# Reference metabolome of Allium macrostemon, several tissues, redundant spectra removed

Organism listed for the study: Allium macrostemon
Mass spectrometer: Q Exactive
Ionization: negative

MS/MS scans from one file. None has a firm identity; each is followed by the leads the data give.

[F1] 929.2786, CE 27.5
(71.0138,188) (C3H3O2-)
(89.0245,187) (C3H5O3-)
(101.0245,189) (C4H5O3-)
(132.0217,282)
(134.0375,174) (C8H6O2-•)
(160.0166,999)
(175.0400,961) (C10H7O3-)
(179.0562,271) (C6H11O6-)
(193.0505,226) (C10H9O4-)
(559.1671,291) (C24H31O15-)
-> Best ion formula, uncertain: C37H53O27-.

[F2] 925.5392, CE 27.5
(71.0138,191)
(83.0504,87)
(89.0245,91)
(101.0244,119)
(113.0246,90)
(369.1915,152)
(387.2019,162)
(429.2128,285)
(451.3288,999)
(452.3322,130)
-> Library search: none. No formula scored well. Small ions: 113.0246 C5H5O3-, 101.0244 C4H5O3-, 89.0245 C3H5O3-, 83.0504 C5H7O-, 71.0138 C3H3O2-.

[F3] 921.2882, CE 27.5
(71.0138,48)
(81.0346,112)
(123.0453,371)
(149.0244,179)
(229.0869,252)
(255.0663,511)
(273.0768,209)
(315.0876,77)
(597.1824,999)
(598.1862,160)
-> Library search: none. No formula scored well. Neutral losses: C12H20O10 to 597.1824. Small ions: 123.0453 C7H7O2-, 81.0346 C5H5O-.
